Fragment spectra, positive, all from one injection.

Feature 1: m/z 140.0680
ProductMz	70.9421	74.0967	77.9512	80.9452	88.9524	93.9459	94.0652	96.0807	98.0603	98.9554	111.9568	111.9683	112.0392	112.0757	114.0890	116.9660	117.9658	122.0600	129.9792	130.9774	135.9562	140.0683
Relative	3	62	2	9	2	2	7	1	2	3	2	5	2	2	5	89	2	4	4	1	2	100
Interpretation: Likely inorganic or metal-containing ion. This scan alone may not settle the call. Confidence 0.72. Retention time: 345 s.

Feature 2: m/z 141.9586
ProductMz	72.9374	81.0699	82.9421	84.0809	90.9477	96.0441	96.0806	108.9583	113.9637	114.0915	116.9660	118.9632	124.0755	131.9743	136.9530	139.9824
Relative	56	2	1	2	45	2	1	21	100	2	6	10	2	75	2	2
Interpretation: Likely inorganic or metal-containing ion. Confidence 0.80. Retention time: 352 s.

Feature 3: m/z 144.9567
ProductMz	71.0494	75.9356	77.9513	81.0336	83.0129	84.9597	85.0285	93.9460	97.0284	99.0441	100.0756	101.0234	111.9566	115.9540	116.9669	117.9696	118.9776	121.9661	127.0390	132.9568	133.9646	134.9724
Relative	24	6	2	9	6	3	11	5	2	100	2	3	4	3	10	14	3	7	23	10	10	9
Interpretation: Formula: undetermined. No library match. Retention time: 349 s.

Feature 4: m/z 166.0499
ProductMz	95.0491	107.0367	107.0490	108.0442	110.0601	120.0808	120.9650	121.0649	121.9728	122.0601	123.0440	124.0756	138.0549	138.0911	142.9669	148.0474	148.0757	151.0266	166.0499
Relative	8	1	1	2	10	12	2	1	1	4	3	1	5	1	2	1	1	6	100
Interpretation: C8H8NO3+; most likely C8H7NO3 as [M+H]+. No structure assigned. Confidence 0.88. Retention time: 349 s.
Ranked candidates for C8H7NO3 [M+H]+: Coixol, COc1ccc2nc(O)oc2c1 46% | 5-methoxy-3H-1,3-benzoxazol-2-one, COc1ccc2oc(=O)[nH]c2c1 11% | none of these 43%
Assigned peaks: 166.0499 = C8H8NO3+ precursor | 151.0266 = C7H5NO3+• | 138.0549 = C7H8NO2+ (loss of CO) | 123.0440 = C7H7O2+ (loss of HNCO) | 122.0601 = C7H8NO+ (loss of CO2) | 110.0601 = C6H8NO+ (loss of C2O2) | 108.0442 = C6H6NO+ (loss of C2H2O2) | 107.0490 = C7H7O+ (loss of CHNO2) | 95.0491 = C6H7O+ (loss of C2HNO2)

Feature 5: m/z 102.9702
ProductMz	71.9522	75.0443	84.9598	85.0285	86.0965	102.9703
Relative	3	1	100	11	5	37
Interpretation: Likely inorganic or metal-containing ion. Confidence 0.65. Retention time: 346 s.

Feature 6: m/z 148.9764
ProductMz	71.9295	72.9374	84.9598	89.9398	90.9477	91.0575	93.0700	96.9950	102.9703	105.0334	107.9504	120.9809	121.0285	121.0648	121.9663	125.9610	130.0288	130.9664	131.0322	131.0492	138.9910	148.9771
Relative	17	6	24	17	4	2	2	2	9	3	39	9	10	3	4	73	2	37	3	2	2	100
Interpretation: Probably not a sample metabolite as such: iron adduct ion, FeC2H7NO3+. Confidence 0.97. Retention time: 350 s.

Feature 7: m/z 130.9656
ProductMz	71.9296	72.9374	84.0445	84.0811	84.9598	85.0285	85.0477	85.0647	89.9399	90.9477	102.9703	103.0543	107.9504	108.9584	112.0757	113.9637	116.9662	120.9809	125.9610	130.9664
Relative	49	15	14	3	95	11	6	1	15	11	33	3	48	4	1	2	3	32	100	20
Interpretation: Likely inorganic or metal-containing ion. Confidence 0.80. Retention time: 347 s.

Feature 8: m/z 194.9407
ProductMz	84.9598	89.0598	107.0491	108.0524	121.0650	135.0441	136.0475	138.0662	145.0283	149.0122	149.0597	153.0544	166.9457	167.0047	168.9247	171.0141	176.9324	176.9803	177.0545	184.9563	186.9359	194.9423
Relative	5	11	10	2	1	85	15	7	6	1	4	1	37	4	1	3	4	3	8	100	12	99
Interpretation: Precursor loses CO to 166.9457. Formula: undetermined. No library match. Retention time: 349 s.

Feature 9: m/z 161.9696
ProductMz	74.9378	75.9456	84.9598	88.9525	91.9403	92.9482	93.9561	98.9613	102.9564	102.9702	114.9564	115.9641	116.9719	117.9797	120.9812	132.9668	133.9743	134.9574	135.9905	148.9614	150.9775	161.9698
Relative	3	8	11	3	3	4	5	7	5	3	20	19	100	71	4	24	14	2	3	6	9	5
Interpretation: Likely inorganic or metal-containing ion. Confidence 0.80. Retention time: 346 s.

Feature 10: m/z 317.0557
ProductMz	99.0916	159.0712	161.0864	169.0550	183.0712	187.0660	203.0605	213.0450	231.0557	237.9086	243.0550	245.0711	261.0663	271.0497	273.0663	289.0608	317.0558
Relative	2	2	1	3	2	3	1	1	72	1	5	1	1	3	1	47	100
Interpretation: Precursor loses CO to 289.0608, C3H2O3 to 231.0557. Formula: undetermined. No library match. Retention time: 344 s.

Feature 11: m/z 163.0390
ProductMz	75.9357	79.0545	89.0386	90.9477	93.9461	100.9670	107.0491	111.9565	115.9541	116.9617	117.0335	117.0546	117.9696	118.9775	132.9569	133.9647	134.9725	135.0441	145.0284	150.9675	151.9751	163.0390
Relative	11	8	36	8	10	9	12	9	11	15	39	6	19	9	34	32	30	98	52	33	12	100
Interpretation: C9H7O3+; most likely C9H6O3 as [M+H]+. No structure assigned. Confidence 0.71. Retention time: 346 s.
Assigned peaks: 163.0390 = C9H7O3+ precursor | 145.0284 = C9H5O2+ (loss of H2O) | 135.0441 = C8H7O2+ (loss of CO) | 117.0335 = C8H5O+ (loss of CH2O2) | 107.0491 = C7H7O+ (loss of C2O2) | 89.0386 = C7H5+ (loss of C2H2O3) | 79.0545 = C6H7+ (loss of C3O3)

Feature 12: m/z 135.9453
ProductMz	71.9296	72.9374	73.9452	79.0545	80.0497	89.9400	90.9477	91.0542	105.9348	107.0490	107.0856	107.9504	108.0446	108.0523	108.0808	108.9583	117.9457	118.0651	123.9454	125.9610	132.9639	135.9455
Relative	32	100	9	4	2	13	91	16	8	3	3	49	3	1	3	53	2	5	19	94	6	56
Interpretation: Likely inorganic or metal-containing ion. Confidence 0.80. Retention time: 350 s.

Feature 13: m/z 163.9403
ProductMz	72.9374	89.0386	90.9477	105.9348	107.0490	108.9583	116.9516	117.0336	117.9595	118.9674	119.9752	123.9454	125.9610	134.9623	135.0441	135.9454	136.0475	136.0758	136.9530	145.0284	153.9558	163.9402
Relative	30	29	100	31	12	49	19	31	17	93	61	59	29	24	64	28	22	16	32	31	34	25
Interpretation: Likely inorganic or metal-containing ion. Confidence 0.80. Retention time: 348 s.

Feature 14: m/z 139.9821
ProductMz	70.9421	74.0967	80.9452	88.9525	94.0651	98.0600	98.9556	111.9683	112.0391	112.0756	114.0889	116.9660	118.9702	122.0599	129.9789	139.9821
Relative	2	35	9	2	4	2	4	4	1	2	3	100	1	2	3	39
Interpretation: Likely inorganic or metal-containing ion. This scan alone may not settle the call. Confidence 0.78. Retention time: 349 s.

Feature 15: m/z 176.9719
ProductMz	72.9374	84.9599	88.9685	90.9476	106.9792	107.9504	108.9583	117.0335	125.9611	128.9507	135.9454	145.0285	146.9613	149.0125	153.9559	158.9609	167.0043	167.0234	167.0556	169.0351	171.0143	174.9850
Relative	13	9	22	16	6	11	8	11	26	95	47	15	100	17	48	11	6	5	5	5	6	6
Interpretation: Likely inorganic or metal-containing ion. Confidence 0.80. Retention time: 351 s.

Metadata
Mass spectrometer: Q Exactive
Study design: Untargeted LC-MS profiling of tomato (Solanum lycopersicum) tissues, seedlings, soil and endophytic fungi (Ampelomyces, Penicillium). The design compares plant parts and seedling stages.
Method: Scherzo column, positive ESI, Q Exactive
Run type: blank
Data set: Tomato Endophyte Positive Mode
